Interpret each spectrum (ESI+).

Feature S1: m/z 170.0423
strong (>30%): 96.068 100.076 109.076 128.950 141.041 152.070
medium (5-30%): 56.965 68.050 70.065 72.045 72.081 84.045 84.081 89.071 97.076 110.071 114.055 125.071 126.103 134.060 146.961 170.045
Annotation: Ion formula probably C5H9NNaO4+. Elutes at 0.3 min.

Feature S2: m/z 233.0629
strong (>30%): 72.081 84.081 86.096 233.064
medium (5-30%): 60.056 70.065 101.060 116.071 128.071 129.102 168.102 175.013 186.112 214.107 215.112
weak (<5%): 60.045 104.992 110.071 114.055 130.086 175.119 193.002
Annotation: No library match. No formula scored well. Small ions: 128.071 C6H10NO2+, 114.055 C5H8NO2+, 110.071 C5H8N3+, 101.060 C5H9O2+, 70.065 C4H8N+. Commonly read as 70.065 (proline immonium), though other structures fit. Elutes at 0.3 min.

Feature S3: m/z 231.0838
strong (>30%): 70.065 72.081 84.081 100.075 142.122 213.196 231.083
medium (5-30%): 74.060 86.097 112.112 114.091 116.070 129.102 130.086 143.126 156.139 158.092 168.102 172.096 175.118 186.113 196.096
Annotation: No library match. No formula scored well. Small ions: 158.092 C6H12N3O2+, 100.075 C5H10NO+, 84.081 C5H10N+, 74.060 C3H8NO+, 72.081 C4H10N+, 70.065 C4H8N+. Commonly read as 84.081 (lysine or pipecolate immonium), 70.065 (proline immonium), though other structures fit. Elutes at 0.4 min.

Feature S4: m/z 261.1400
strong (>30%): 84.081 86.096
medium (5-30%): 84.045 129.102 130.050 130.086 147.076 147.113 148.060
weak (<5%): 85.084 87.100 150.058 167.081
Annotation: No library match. No formula scored well. Small ions: 147.113 C6H15N2O2+, 84.081 C5H10N+, 84.045 C4H6NO+. Commonly read as 84.081 (lysine or pipecolate immonium), though other structures fit. Elutes at 0.4 min.

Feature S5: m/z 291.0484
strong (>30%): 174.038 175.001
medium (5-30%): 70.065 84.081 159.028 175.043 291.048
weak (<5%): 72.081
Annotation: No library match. Tentative formulas, best first: C8H12N4O6P+ (84% of fragment height). Small ions: 84.081 C5H10N+, 70.065 C4H8N+. Elutes at 0.4 min.

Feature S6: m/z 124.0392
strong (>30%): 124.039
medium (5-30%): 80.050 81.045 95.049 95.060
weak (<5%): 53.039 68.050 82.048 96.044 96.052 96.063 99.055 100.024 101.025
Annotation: Ion formula C6H6NO2+; adduct and structure open. Elutes at 0.4 min.

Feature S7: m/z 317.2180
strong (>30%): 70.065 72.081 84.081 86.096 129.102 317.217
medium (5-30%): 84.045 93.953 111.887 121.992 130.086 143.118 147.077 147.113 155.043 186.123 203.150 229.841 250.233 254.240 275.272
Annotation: [M+H]+ of C14H28N4O4; a weak lead is isoleucylglycyllysine, CCC(C)C(N)C(=O)NCC(=O)NC(CCCCN)C(=O)O or something close to it. Confidence 0.51. Elutes at 0.4 min.
Peaks:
- 70.065: C4H8N+
- 72.081: C4H10N+
- 84.045: C4H6NO+
- 84.081: C5H10N+
- 86.096: C5H12N+
- 129.102: C6H13N2O+ (C8H16N2O3 lost)
- 130.086: C6H12NO2+ (C8H17N3O2 lost)
- 143.118: C7H15N2O+ (C7H14N2O3 lost)
- 147.113: C6H15N2O2+ (C8H14N2O2 lost)
- 186.123: C8H16N3O2+ (C6H13NO2 lost)
- 203.150: C8H19N4O2+ (C6H10O2 lost)
- 317.217: precursor
Possible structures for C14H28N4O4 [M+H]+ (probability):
- leucylglycyllysine, CC(C)CC(N)C(=O)NCC(=O)NC(CCCCN)C(=O)O 0.15
- isoleucylglycyllysine, CCC(C)C(N)C(=O)NCC(=O)NC(CCCCN)C(=O)O 0.06
- something else 0.79

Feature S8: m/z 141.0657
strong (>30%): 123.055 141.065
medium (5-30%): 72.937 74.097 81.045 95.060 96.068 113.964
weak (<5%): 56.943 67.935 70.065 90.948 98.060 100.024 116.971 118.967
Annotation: Likely formula C6H8N2O2 ([M+H]+, ion C6H9N2O2+). Confidence 0.77. Elutes at 0.4 min.
Peaks:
- 70.065: C4H8N+ (C2HNO2 lost)
- 81.045: C4H5N2+ (C2H4O2 lost)
- 95.060: C5H7N2+ (CH2O2 lost)
- 98.060: C5H8NO+ (HNCO lost)
- 123.055: C6H7N2O+ (H2O lost)
- 141.065: precursor
Possible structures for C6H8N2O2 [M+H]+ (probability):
- imidazole propionate, O=C(O)CCc1c[nH]cn1 0.34
- something else 0.66

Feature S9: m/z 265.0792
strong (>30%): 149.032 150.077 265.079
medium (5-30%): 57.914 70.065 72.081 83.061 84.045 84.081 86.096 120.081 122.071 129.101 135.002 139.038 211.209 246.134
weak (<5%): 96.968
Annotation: [M+Na]+ of C10H14N2O5; best candidate, uncertain: Thymidine, Cc1cn(C2CC(O)C(CO)O2)c(=O)[nH]c1=O. Confidence 0.61. Elutes at 0.5 min.
Peaks:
- 70.065: C4H8N+ (C6H6NNaO5 lost)
- 72.081: C4H10N+ (C6H4NNaO5 lost)
- 83.061: C4H7N2+ (C6H7NaO5 lost)
- 84.045: C4H6NO+ (C6H8NNaO4 lost)
- 84.081: C5H10N+ (C5H4NNaO5 lost)
- 86.096: C5H12N+ (C5H2NNaO5 lost)
- 120.081: C8H10N+ (C2H4NNaO5 lost)
- 149.032: C5H6N2NaO2+ (C5H8O3 lost)
- 265.079: precursor
Possible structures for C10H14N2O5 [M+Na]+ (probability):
- Thymidine, Cc1cn(C2CC(O)C(CO)O2)c(=O)[nH]c1=O 0.61
- Cc1cn(C2OCC(O)C2CO)c(=O)nc1O 0.03
- something else 0.36

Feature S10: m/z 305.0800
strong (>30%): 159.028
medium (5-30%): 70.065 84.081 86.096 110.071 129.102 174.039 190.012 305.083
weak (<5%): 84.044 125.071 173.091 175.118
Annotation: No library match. No formula scored well. Small ions: 129.102 C6H13N2O+, 110.071 C5H8N3+, 86.096 C5H12N+, 84.081 C5H10N+, 70.065 C4H8N+. Commonly read as 70.065 (proline immonium), though other structures fit. Elutes at 0.5 min.

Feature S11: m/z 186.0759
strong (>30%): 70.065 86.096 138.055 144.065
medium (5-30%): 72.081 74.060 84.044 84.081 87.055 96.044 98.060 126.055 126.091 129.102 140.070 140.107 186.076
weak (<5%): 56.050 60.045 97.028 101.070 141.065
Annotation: [M+H-2H2O]+ of C8H15NO6; best candidate, uncertain: N-acetylglucosamine, CC(=O)NC1C(O)OC(CO)C(O)C1O. Confidence 0.58. Elutes at 0.5 min.
Peaks:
- 60.045: C2H6NO+ (C6H6O3 lost)
- 70.065: C4H8N+ (C4H4O4 lost)
- 72.081: C4H10N+ (C4H2O4 lost)
- 74.060: C3H8NO+ (C5H4O3 lost)
- 84.044: C4H6NO+ (C4H6O3 lost)
- 84.081: C5H10N+ (C3H2O4 lost)
- 86.096: C5H12N+ (C3O4 lost)
- 96.044: C5H6NO+ (C3H6O3 lost)
- 98.060: C5H8NO+ (C3H4O3 lost)
- 126.055: C6H8NO2+ (C2H4O2 lost)
- 138.055: C7H8NO2+ (CH4O2 lost)
- 140.070: C7H10NO2+ (CH2O2 lost)
- 144.065: C6H10NO3+ (C2H2O lost)
- 186.076: precursor
Possible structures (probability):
- N-acetylglucosamine, CC(=O)NC1C(O)OC(CO)C(O)C1O as [M+H-2H2O]+ 0.58
- CC(=O)NC1C2OCC(O2)C(O)C1O as [M+H-H2O]+ 0.06
- N-Acetyl-D-Mannosamine, CC(=O)NC(C=O)C(O)C(O)C(O)CO as [M+H-2H2O]+ 0.04
- CC(=O)NC1=CC(O)C(CO)OC1O as [M+H-H2O]+ 0.04
- something else 0.28

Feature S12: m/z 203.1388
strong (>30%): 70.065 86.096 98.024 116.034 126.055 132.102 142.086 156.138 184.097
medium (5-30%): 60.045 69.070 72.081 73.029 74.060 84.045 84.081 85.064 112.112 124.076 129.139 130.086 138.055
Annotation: Likely formula C9H18N2O3 ([M+H]+, ion C9H19N2O3+). Confidence 0.84. Elutes at 0.5 min.
Peaks:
- 60.045: C2H6NO+ (C7H13NO2 lost)
- 69.070: C5H9+ (C4H10N2O3 lost)
- 70.065: C4H8N+ (C5H11NO3 lost)
- 72.081: C4H10N+ (C5H9NO3 lost)
- 73.029: C3H5O2+ (C6H14N2O lost)
- 74.060: C3H8NO+ (C6H11NO2 lost)
- 84.045: C4H6NO+ (C5H13NO2 lost)
- 84.081: C5H10N+ (C4H9NO3 lost)
- 85.064: C5H9O+ (C4H10N2O2 lost)
- 86.096: C5H12N+ (C4H7NO3 lost)
- 98.024: C4H4NO2+ (C5H15NO lost)
- 112.112: C7H14N+ (C2H5NO3 lost)
- 116.034: C4H6NO3+ (C5H13N lost)
- 124.076: C7H10NO+ (C2H9NO2 lost)
- 126.055: C6H8NO2+ (C3H11NO lost)
- 129.139: C7H17N2+ (C2H2O3 lost)
- 130.086: C6H12NO2+ (C3H7NO lost)
- 132.102: C6H14NO2+ (C3H5NO lost)
- 142.086: C7H12NO2+ (C2H7NO lost)
Possible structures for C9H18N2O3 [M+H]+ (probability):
- Ala-Leu, CC(C)CC(NC(=O)C(C)N)C(=O)O 0.06
- 2-(3-aminopropanoylamino)-3-methylpentanoic acid, CCC(C)C(NC(=O)CCN)C(=O)O 0.05
- Ala-Ile, CCC(C)C(NC(=O)C(C)N)C(=O)O 0.04
- something else 0.85

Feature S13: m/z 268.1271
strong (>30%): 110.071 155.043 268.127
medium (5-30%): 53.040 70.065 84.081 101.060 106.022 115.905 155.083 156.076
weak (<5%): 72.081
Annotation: Likely formula C10H19N3O4 ([M+Na]+, ion C10H19N3NaO4+). Confidence 0.74. Elutes at 0.6 min.
Peaks:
- 70.065: C4H8N+ (C6H11N2NaO4 lost)
- 72.081: C4H10N+ (C6H9N2NaO4 lost)
- 84.081: C5H10N+ (C5H9N2NaO4 lost)
- 101.060: C5H9O2+ (C5H10N3NaO2 lost)
- 110.071: C5H8N3+ (C5H11NaO4 lost)
- 155.043: C4H8N2NaO3+ (C6H11NO lost)
- 156.076: C6H10N3O2+ (C4H9NaO2 lost)
- 268.127: precursor

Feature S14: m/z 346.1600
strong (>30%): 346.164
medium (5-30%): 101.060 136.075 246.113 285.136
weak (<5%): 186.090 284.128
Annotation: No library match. No formula scored well. Small ions: 136.075 C8H10NO+, 101.060 C5H9O2+. Commonly read as 136.075 (tyrosine immonium), though other structures fit. Elutes at 0.9 min.

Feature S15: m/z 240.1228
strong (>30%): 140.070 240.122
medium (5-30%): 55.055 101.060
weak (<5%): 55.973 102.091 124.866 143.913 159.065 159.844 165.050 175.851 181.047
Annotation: Likely formula C12H17NO4 ([M+H]+, ion C12H18NO4+). A better scan would help confirm this. Confidence 0.79. Elutes at 1.0 min.
Peaks:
- 55.055: C4H7+ (C8H11NO4 lost)
- 101.060: C5H9O2+ (C7H9NO2 lost)
- 102.091: C5H12NO+ (C7H6O3 lost)
- 140.070: C7H10NO2+ (C5H8O2 lost)
- 159.065: C7H11O4+ (C5H7N lost)
- 240.122: precursor

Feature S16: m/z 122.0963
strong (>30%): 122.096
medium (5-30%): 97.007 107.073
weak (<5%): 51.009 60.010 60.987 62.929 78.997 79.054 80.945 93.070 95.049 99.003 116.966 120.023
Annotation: Likely formula C8H11N ([M+H]+, ion C8H12N+). Elutes at 1.1 min.

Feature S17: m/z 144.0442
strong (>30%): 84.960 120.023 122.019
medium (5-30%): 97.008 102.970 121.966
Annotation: Ion formula probably C9H6NO+. This ion alone may not settle the call. Some main peaks are unassigned, so the spectrum may be mixed. Elutes at 1.5 min.

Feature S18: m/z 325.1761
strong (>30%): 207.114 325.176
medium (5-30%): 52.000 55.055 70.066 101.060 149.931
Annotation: Ion formula probably C16H25N2O5+. A better scan would help confirm this. Elutes at 1.9 min.

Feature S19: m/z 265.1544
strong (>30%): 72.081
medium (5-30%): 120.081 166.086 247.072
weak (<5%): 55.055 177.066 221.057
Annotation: [M+H]+ of C14H20N2O3; a weak lead is Valylphenylalanine, CC(C)C(N)C(=O)NC(Cc1ccccc1)C(=O)O or something close to it. Confidence 0.52. Elutes at 1.9 min.
Peaks:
- 72.081: C4H10N+ (C10H11NO3 lost)
- 120.081: C8H10N+ (C6H11NO3 lost)
- 166.086: C9H12NO2+ (C5H9NO lost)
Possible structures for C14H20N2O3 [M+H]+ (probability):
- Valylphenylalanine, CC(C)C(N)C(=O)NC(Cc1ccccc1)C(=O)O 0.52
- something else 0.48

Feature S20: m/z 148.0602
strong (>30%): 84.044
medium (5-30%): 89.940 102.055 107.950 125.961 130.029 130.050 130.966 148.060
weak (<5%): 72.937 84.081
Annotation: Likely glutamic acid, NC(CCC(=O)O)C(=O)O (C5H9NO4, [M+H]+). Likely class: Carboxylic acids and derivatives. A better scan would help confirm this. Confidence 0.88. Elutes at 2.0 min.
Peaks:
- 84.044: C4H6NO+ (CH2O2 + H2O lost)
- 102.055: C4H8NO2+ (CH2O2 lost)
- 130.050: C5H8NO3+ (H2O lost)
- 148.060: precursor
Possible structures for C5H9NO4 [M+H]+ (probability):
- glutamic acid, NC(CCC(=O)O)C(=O)O 0.88
- something else 0.12

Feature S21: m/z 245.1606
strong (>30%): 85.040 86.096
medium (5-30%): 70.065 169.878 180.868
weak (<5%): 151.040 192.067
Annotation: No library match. Tentative formulas, best first: C10H21N4O3+ (71% of fragment height). Top candidate: [M+H]+ of C10H20N4O3. Assuming C10H21N4O3+: peaks explained: 86.096 C5H12N+, 85.040 C3H5N2O+, 70.065 C4H8N+. Elutes at 2.0 min.

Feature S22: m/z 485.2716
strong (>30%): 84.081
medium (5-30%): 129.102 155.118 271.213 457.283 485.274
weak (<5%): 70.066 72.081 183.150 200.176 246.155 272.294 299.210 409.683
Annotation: Ion formula probably C21H37N6O7+. The call may need more than this one scan. Confidence 0.67. Elutes at 2.1 min.
Peaks:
- 70.066: C4H8N+
- 84.081: C5H10N+
- 129.102: C6H13N2O+
- 155.118: C8H15N2O+
- 271.213: C13H27N4O2+
- 485.274: precursor
Possible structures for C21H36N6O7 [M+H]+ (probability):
- CCC(C)C(NC(=O)C1CCCN1C(=O)C(CCC(N)=O)NC(=O)C(N)CCC(N)=O)C(=O)O (in silico) 0.07
- CC(C)CC(NC(=O)C1CCCN1C(=O)C(CCC(N)=O)NC(=O)C(N)CCC(N)=O)C(=O)O (in silico) 0.04
- something else 0.89

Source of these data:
Species: Rattus
Mass spectrometer: Q Exactive
Preparation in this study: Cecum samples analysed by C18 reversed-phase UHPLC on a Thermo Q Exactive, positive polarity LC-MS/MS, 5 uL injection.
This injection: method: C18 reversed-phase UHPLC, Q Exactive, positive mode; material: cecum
Project: SEED - Rat Cecum
Keywords: SEED, CMI, rat, cecum
Repository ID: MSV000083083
